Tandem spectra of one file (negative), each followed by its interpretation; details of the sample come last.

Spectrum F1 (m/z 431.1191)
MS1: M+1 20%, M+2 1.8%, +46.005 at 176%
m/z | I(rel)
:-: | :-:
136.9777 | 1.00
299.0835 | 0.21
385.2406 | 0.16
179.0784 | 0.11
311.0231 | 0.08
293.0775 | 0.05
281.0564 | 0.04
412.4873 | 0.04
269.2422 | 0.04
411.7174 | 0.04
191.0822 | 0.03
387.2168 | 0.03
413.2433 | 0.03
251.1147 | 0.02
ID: Best ion formula, uncertain: C18H23O12-. This ion alone may not settle the call. Much of the strong signal is not assigned to this ion. RT 29.5 min. Energy setting: 35.

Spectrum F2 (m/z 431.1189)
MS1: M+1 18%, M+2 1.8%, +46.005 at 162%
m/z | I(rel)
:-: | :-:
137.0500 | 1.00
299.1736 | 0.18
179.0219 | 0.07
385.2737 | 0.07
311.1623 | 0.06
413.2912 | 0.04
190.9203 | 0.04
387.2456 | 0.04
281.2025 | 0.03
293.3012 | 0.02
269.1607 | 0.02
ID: Best ion formula, uncertain: C18H23O12-. This ion alone may not settle the call. Much of the strong signal is not assigned to this ion. RT 29.6 min. Energy setting: 35.

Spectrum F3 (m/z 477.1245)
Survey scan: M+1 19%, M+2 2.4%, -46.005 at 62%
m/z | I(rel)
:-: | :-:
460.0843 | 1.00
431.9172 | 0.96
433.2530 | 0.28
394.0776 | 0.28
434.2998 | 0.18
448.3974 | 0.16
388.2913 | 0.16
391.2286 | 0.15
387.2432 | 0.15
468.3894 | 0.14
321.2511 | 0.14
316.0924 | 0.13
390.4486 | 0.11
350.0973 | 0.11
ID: Best ion formula, uncertain: C19H25O14-. A better scan would help confirm this. Much of the strong signal is not assigned to this ion. RT 29.6 min. Energy setting: 35.

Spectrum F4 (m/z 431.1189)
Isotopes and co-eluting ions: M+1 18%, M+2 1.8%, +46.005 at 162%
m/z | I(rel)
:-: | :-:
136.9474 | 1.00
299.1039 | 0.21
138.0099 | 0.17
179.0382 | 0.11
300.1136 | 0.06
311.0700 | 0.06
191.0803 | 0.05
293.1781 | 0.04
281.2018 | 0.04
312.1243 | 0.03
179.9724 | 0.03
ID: Best ion formula, uncertain: C18H23O12-. This ion alone may not settle the call. Much of the strong signal is not assigned to this ion. RT 29.6 min. Energy setting: 35.

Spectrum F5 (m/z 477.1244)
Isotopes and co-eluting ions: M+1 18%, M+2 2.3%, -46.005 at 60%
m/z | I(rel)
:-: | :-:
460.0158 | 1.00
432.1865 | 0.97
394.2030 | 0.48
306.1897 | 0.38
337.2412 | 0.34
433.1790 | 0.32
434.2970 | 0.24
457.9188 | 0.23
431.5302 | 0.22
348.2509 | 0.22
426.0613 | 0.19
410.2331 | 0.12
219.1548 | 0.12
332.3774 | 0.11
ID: Best ion formula, uncertain: C19H25O14-. Much of the strong signal is not assigned to this ion. RT 29.6 min. Energy setting: 35.

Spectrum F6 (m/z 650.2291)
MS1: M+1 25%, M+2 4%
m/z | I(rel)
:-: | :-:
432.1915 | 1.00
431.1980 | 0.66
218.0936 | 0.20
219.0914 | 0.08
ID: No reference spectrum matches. No confident formula. RT 29.6 min. Energy setting: 35.

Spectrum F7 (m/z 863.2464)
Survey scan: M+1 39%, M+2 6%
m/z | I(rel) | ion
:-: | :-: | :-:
431.1635 | 1.00 | C30H23O3-
430.4058 | 0.08 | 
844.2472 | 0.02 | 
ID: Best ion formula, uncertain: C36H47O24-. This ion alone may not settle the call. RT 29.6 min. Energy setting: 35.

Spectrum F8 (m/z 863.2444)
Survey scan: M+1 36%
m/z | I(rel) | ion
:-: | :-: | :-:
431.1921 | 1.00 | C20H31O10-
430.1298 | 0.03 | 
845.5003 | 0.02 | 
ID: Best ion formula, uncertain: C36H47O24-. This ion alone may not settle the call. RT 29.7 min. Energy setting: 35.

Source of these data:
Listed for the study as a whole: Petroselinum crispum, blank sample
Mass spectrometer: LTQ-FT (Thermo Fisher Scientific)
Sample metadata: organism: Petroselinum crispum; cultivar: Paramount; treatment: cultivation shelf grown
Data set: LC-MS analysis of parsley
